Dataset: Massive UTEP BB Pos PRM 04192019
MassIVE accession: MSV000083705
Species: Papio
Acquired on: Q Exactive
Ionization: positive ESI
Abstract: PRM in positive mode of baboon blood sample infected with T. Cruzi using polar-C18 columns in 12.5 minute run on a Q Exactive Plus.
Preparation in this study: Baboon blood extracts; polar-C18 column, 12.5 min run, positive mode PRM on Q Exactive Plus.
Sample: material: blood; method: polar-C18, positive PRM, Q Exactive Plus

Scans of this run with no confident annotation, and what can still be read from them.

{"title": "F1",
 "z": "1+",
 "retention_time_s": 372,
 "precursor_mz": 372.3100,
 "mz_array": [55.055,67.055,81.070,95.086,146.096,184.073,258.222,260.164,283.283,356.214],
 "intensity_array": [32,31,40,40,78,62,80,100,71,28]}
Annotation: By mass alone: 95.086 C7H11+, 81.070 C6H9+, 67.055 C5H7+, 55.055 C4H7+.

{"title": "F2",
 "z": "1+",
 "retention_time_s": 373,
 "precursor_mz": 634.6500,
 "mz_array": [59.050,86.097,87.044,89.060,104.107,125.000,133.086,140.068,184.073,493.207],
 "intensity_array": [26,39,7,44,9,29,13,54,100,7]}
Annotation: By mass alone: 104.107 C5H14NO+, 89.060 C4H9O2+, 87.044 C4H7O2+, 86.097 C5H12N+, 59.050 C3H7O+.

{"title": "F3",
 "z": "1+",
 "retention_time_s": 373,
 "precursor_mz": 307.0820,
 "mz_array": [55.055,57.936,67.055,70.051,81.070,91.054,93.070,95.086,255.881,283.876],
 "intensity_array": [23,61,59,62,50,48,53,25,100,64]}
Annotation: Best ion formula, uncertain: C16H11N4O3+. The call may need more than this one scan.

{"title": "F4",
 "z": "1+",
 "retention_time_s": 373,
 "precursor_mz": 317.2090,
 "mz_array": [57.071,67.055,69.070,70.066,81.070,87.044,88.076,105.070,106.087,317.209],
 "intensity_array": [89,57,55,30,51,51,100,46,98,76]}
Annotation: By mass alone: 106.087 C4H12NO2+, 105.070 C8H9+, 88.076 C4H10NO+, 87.044 C4H7O2+, 81.070 C6H9+, 70.066 C4H8N+, 69.070 C5H9+, 67.055 C5H7+, 57.071 C4H9+.

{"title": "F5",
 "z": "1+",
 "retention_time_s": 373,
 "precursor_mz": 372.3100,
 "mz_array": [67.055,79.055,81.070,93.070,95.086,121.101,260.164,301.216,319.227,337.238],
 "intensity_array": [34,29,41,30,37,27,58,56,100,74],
 "assignment": ["C5H7+","C6H7+","C6H9+","C7H9+","C7H11+","C9H13+","","","",""]}
Annotation: Composition C21H42NO4+; not identified further. Class: Fatty Acyls. This scan alone may not settle the call.

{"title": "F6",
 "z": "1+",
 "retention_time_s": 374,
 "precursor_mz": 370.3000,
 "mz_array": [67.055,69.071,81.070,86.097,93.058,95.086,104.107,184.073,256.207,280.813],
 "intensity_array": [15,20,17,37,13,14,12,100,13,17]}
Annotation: By mass alone: 104.107 C5H14NO+, 95.086 C7H11+, 86.097 C5H12N+, 81.070 C6H9+, 69.071 C5H9+, 67.055 C5H7+.

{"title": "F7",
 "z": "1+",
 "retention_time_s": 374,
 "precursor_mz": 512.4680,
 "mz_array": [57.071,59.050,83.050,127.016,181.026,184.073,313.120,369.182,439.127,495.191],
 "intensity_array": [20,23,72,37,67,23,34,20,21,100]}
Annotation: By mass alone: 59.050 C3H7O+, 57.071 C4H9+.

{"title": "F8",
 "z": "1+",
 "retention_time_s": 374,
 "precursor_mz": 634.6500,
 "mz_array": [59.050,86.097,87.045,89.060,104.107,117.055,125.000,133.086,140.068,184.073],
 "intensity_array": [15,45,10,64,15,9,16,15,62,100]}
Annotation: By mass alone: 117.055 C5H9O3+, 104.107 C5H14NO+, 89.060 C4H9O2+, 87.045 C4H7O2+, 86.097 C5H12N+, 59.050 C3H7O+.

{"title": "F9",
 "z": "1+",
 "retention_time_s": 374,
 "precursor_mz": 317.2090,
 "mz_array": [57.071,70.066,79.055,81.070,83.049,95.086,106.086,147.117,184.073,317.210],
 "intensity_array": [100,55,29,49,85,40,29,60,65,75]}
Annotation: By mass alone: 106.086 C4H12NO2+, 95.086 C7H11+, 81.070 C6H9+, 79.055 C6H7+, 70.066 C4H8N+, 57.071 C4H9+.

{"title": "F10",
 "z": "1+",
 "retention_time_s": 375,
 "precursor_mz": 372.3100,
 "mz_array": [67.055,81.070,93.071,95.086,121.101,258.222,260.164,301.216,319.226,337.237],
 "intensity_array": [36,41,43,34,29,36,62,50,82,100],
 "assignment": ["C5H7+","C6H9+","C7H9+","C7H11+","C9H13+","C18H28N+","","","",""]}
Annotation: Composition C21H42NO4+; not identified further. Class: Fatty Acyls. This scan alone may not settle the call.

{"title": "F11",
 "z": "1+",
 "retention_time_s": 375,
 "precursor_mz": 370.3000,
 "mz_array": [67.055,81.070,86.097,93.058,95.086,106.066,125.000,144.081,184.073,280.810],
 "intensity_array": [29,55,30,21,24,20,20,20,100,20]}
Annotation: By mass alone: 144.081 C10H10N+, 106.066 C7H8N+, 95.086 C7H11+, 86.097 C5H12N+, 81.070 C6H9+, 67.055 C5H7+.

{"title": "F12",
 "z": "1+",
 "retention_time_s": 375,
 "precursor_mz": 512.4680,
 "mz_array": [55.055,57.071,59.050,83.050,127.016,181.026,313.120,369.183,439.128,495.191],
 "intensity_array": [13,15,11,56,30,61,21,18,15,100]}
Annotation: By mass alone: 59.050 C3H7O+, 57.071 C4H9+, 55.055 C4H7+.

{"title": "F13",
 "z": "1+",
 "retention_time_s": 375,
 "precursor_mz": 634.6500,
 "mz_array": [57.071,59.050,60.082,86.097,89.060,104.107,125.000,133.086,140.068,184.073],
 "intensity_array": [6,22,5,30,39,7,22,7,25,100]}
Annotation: By mass alone: 104.107 C5H14NO+, 89.060 C4H9O2+, 86.097 C5H12N+, 59.050 C3H7O+, 57.071 C4H9+.

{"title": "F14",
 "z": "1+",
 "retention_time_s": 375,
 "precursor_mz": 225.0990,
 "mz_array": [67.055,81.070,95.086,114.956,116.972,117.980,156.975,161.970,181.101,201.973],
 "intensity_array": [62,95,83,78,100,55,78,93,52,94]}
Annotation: Reads as inorganic or metal-containing ion. This scan alone may not settle the call.

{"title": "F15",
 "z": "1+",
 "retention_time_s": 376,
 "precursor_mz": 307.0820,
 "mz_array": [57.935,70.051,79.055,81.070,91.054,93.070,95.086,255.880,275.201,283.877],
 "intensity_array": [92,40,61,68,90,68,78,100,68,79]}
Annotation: Best ion formula, uncertain: C15H15O7+. The call may need more than this one scan.

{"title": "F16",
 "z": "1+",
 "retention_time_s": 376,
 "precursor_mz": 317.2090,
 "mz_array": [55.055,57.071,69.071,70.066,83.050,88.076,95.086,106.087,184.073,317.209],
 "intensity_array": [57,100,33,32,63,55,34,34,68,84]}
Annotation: By mass alone: 106.087 C4H12NO2+, 95.086 C7H11+, 88.076 C4H10NO+, 70.066 C4H8N+, 69.071 C5H9+, 57.071 C4H9+, 55.055 C4H7+.

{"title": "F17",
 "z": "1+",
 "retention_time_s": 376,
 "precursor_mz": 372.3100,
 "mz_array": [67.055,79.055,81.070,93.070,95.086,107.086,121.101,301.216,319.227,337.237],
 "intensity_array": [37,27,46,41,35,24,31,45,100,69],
 "assignment": ["C5H7+","C6H7+","C6H9+","C7H9+","C7H11+","C8H11+","C9H13+","","",""]}
Annotation: Best ion formula, uncertain: C21H42NO4+. Class: Fatty Acyls. This scan alone may not settle the call.

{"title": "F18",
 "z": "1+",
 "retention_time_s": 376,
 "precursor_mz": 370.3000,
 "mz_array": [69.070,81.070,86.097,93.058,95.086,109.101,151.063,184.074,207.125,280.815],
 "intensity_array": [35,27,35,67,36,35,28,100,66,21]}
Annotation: By mass alone: 109.101 C8H13+, 95.086 C7H11+, 86.097 C5H12N+, 81.070 C6H9+, 69.070 C5H9+.

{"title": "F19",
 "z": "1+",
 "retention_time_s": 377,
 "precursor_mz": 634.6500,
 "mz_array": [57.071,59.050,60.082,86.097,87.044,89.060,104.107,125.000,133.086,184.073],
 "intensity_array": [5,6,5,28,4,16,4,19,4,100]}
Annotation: By mass alone: 89.060 C4H9O2+, 86.097 C5H12N+, 60.082 C3H10N+, 59.050 C3H7O+.

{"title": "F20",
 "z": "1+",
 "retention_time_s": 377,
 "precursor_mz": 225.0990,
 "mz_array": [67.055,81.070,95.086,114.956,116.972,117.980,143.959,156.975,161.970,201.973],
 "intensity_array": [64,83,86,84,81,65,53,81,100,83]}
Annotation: Reads as inorganic or metal-containing ion. This scan alone may not settle the call.

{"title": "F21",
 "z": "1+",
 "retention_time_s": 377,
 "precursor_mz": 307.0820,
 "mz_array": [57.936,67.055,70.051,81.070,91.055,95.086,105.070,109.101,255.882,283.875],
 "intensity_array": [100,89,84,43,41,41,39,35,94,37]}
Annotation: Best ion formula, uncertain: C16H11N4O3+. The call may need more than this one scan.

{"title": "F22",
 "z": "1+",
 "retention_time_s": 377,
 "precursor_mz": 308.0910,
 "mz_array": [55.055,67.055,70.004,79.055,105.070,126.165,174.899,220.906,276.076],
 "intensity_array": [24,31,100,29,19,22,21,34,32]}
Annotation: By mass alone: 105.070 C8H9+, 79.055 C6H7+, 67.055 C5H7+, 55.055 C4H7+.

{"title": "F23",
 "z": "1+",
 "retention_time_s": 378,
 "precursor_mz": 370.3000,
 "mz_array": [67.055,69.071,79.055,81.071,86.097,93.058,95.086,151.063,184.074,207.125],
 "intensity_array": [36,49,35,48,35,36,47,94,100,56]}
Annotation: By mass alone: 95.086 C7H11+, 86.097 C5H12N+, 81.071 C6H9+, 79.055 C6H7+, 69.071 C5H9+, 67.055 C5H7+.

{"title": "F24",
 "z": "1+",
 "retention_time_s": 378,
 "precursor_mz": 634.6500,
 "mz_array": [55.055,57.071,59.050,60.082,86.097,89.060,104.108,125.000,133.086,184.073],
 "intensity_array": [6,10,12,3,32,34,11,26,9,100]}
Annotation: By mass alone: 104.108 C5H14NO+, 89.060 C4H9O2+, 86.097 C5H12N+, 59.050 C3H7O+, 57.071 C4H9+, 55.055 C4H7+.

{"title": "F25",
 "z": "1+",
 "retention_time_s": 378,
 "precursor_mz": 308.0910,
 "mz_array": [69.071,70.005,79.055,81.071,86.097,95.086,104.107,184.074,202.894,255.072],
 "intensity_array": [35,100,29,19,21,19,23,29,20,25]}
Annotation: By mass alone: 104.107 C5H14NO+, 95.086 C7H11+, 86.097 C5H12N+, 81.071 C6H9+, 79.055 C6H7+, 69.071 C5H9+. Ranked ion formulas (unconfirmed): C18H14NO4+ (77% of fragment height).

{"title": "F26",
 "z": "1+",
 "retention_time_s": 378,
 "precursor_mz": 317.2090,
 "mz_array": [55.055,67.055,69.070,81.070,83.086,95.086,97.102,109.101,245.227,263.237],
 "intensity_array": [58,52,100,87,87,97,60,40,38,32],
 "assignment": ["C4H7+","C5H7+","C5H9+","C6H9+","C6H11+","C7H11+","C7H13+","C8H13+","C18H29+ loss of C2O3",""]}
Annotation: Best ion formula, uncertain: C20H29O3+.

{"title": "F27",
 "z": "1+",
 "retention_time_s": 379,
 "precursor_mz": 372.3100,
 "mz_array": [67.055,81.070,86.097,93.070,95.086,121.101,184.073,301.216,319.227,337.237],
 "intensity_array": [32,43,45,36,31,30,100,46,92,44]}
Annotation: By mass alone: 121.101 C9H13+, 95.086 C7H11+, 93.070 C7H9+, 86.097 C5H12N+, 81.070 C6H9+, 67.055 C5H7+.

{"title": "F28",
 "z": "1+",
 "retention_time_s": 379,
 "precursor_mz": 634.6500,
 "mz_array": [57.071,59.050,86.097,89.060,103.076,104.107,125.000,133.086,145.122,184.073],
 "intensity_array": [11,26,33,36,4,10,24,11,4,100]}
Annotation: By mass alone: 104.107 C5H14NO+, 89.060 C4H9O2+, 86.097 C5H12N+, 59.050 C3H7O+, 57.071 C4H9+.

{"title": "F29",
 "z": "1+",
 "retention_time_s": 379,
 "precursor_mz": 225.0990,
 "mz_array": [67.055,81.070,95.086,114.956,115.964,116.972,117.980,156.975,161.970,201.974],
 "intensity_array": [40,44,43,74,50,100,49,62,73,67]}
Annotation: Reads as inorganic or metal-containing ion. This scan alone may not settle the call.

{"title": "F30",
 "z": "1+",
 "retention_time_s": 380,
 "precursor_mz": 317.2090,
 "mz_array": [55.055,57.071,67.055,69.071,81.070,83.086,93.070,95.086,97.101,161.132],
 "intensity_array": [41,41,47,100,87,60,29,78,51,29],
 "assignment": ["C4H7+","C4H9+","C5H7+","C5H9+","C6H9+","C6H11+","C7H9+","C7H11+","C7H13+","C12H17+"]}
Annotation: Best ion formula, uncertain: C20H29O3+.
